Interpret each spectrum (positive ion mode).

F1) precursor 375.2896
95.086;9 C7H11+, 109.101;6 C8H13+,
137.096;6 C9H13O+, 161.096;7 C11H13O+,
179.107;20 C11H15O2+, 193.159;5 C13H21O+,
217.159;11 C15H21O+, 233.153;10 C15H21O2+,
235.169;100 C15H23O2+, 241.217;21 C15H29O2+,
255.207;4, 255.232;32 C16H31O2+,
263.164;6 C16H23O3+, 273.222;16 C19H29O+,
290.224;31 C19H30O2+•, 291.232;31 C19H31O2+ loss of C5H8O,
319.228;11 C20H31O3+ loss of C4H8, 375.291;43 C24H39O3+ (precursor)
Result: Ion C24H39O3+, likely [M+H]+ of C24H38O3; structure open. Retention time: 664 s.

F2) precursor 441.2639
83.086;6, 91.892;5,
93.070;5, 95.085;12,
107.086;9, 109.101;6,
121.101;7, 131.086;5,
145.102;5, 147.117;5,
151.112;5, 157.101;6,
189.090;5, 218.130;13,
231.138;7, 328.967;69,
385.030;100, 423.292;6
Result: By mass alone: 157.101 C12H13+, 131.086 C10H11+, 121.101 C9H13+, 109.101 C8H13+, 107.086 C8H11+, 95.085 C7H11+, 93.070 C7H9+, 83.086 C6H11+. Retention time: 651 s.

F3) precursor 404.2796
243.102;40, 269.153;3,
271.170;6 C18H23O2+, 299.164;31,
325.217;22 C22H29O2+ loss of C2H9NO2, 355.227;100 C23H31O3+ loss of CH7NO
Result: Best ion formula, uncertain: C24H38NO4+. This ion alone may not settle the call. Retention time: 663 s.

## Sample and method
Source given for the study: Ocean Environmental Samples
MS platform: Q Exactive
Method: Q Exactive LC-MS
Dataset: 220420 PlumesBlooms EnvMetabOrbi
